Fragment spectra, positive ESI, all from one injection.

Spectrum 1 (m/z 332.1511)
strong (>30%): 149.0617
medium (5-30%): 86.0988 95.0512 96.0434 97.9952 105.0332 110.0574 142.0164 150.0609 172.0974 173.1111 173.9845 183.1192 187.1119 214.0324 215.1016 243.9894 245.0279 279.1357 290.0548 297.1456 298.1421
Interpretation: Tentative composition C18H22NO5+. Much of the strong signal is not assigned to this ion. RT 0.7 min.

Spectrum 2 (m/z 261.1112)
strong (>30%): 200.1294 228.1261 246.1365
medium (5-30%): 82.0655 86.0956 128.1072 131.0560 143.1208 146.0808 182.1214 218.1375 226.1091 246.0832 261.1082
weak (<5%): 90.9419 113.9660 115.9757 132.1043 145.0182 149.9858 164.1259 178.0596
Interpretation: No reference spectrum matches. Formula: undetermined. Fragments with one fitting formula: 128.1072 C7H14NO+, 82.0655 C5H8N+. RT 0.7 min.

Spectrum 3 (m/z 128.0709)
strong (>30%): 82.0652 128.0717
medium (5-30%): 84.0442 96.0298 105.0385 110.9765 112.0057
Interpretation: C6H10NO2+; most likely C6H9NO2 as [M+H]+. No structure assigned. Likely class: Carboxylic acids and derivatives. Estimated probability 0.79. RT 0.7 min.
Assigned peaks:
  128.0717 C6H10NO2+ (precursor)
  84.0442 C4H6NO+ (loss of C2H4O)
  82.0652 C5H8N+ (loss of CH2O2)
Candidates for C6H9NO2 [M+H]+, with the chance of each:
  4-Methylene-proline, C=C1CNC(C(=O)O)C1 (0.09)
  2,3,4,5-tetrahydropyridine-2-carboxylic acid, O=C(O)C1CCCC=N1 (0.05)
  something else (0.86)

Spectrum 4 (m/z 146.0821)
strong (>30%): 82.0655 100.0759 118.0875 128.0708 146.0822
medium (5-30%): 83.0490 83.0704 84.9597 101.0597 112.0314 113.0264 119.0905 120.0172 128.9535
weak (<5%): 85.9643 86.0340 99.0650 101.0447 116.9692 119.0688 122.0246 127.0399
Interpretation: The ion is C6H12NO3+. A better scan would help confirm this. Estimated probability 0.95. RT 0.8 min.
Assigned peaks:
  146.0822 C6H12NO3+ (precursor)
  128.0708 C6H10NO2+ (loss of H2O)
  118.0875 C5H12NO2+ (loss of CO)
  101.0597 C5H9O2+ (loss of CH3NO)
  100.0759 C5H10NO+ (loss of CH2O2)
  83.0490 C5H7O+ (loss of CH5NO2)
  82.0655 C5H8N+ (loss of CH2O2 + H2O)

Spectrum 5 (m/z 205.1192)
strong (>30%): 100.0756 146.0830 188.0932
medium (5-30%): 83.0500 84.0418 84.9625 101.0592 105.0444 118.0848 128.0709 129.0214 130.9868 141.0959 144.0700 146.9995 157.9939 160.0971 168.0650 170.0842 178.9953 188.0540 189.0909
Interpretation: Tentative composition C8H17N2O4+. This ion alone may not settle the call. Estimated probability 0.55. RT 0.8 min.
Assigned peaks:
  188.0932 C8H14NO4+ (loss of NH3)
  160.0971 C7H14NO3+ (loss of CH3NO)
  128.0709 C6H10NO2+ (loss of C2H7NO2)
  105.0444 C6H5N2+ (loss of C2H12O4)
  101.0592 C5H9O2+ (loss of C3H8N2O2)
  100.0756 C5H10NO+ (loss of C3H7NO3)
  83.0500 C5H7O+ (loss of C3H10N2O3)

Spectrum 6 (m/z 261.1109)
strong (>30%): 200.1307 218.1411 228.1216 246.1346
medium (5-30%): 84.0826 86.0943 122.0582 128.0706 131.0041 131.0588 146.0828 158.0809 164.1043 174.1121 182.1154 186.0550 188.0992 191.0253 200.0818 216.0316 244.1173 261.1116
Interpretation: Tentative composition C13H18NaO4+. This ion alone may not settle the call. Much of the strong signal is not assigned to this ion. RT 0.8 min.

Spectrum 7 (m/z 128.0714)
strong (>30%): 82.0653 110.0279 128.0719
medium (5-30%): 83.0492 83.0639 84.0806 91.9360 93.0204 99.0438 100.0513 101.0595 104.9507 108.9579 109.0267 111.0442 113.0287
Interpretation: C6H10NO2+; most likely C6H9NO2 as [M+H]+. No structure assigned. Estimated probability 0.87. RT 0.8 min.
Assigned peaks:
  128.0719 C6H10NO2+ (precursor)
  111.0442 C6H7O2+ (loss of NH3)
  101.0595 C5H9O2+ (loss of HCN)
  99.0438 C5H7O2+ (loss of CH3N)
  84.0806 C5H10N+ (loss of CO2)
  83.0492 C5H7O+ (loss of CH3NO)
  82.0653 C5H8N+ (loss of CH2O2)

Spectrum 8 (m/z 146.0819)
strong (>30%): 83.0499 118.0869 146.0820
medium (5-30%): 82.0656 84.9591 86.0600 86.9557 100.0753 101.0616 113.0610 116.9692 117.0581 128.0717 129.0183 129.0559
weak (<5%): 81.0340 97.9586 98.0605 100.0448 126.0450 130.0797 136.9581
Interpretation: C6H12NO3+; most likely C6H11NO3 as [M+H]+. No structure assigned. Estimated probability 0.73. RT 0.8 min.
Assigned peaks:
  146.0820 C6H12NO3+ (precursor)
  129.0559 C6H9O3+ (loss of NH3)
  128.0717 C6H10NO2+ (loss of H2O)
  118.0869 C5H12NO2+ (loss of CO)
  100.0753 C5H10NO+ (loss of CH2O2)
  98.0605 C5H8NO+ (loss of CH4O2)
  86.0600 C4H8NO+ (loss of C2H4O2)
  83.0499 C5H7O+ (loss of CH5NO2)
  82.0656 C5H8N+ (loss of CH2O2 + H2O)
  81.0340 C5H5O+ (loss of CH7NO2)

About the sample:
Sample origin: Homo sapiens
MS platform: maXis
Run details: treatment: antibiotic use: <1 month; clinical group: rotavirus vaccine responder; material: stool; extract: 90% ethanol; cesarean delivery: No
Project: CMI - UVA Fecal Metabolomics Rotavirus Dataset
Tags: CMI, GNPS, Fecal, Metabolomics
